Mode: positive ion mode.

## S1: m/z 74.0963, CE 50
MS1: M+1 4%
strong (>30%): 74.0964 [C4H12N+ precursor]
medium (5-30%): 46.0651 [C2H8N+ (C2H4 lost)]
weak (<5%): 56.0495
Result: Composition C4H12N+; not identified further. Class: Organonitrogen compounds. (p = 1.00). Eluted at 17.2 min.

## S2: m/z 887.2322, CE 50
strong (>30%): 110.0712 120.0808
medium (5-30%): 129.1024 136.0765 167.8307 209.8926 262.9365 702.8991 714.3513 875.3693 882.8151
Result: Low-mass fragments fit 129.1024 C6H13N2O+, 120.0808 C8H10N+, 110.0712 C5H8N3+. Possible markers: 120.0808 (phenylalanine immonium), 110.0712 (histidine immonium). No confident formula. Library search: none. Eluted at 17.2 min.

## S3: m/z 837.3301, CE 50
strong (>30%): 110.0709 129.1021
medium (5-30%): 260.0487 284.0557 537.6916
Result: Low-mass fragments fit 129.1021 C6H13N2O+, 110.0709 C5H8N3+. Possible markers: 110.0709 (histidine immonium). No confident formula. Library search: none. The spectrum may be mixed. Eluted at 17.2 min.

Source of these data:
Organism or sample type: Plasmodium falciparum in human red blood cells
Mass spectrometer: Thermo Orbitrap Exploris 240
Sample metadata: treatment: vehicle (DMSO); strain: PfD7-GFP; health: infected; material: red blood cells; time: 8 h; chromatography: HILIC; Atlantis Premier BEH Z-HILIC (100 x 2.1mm, 1.7um)
Title: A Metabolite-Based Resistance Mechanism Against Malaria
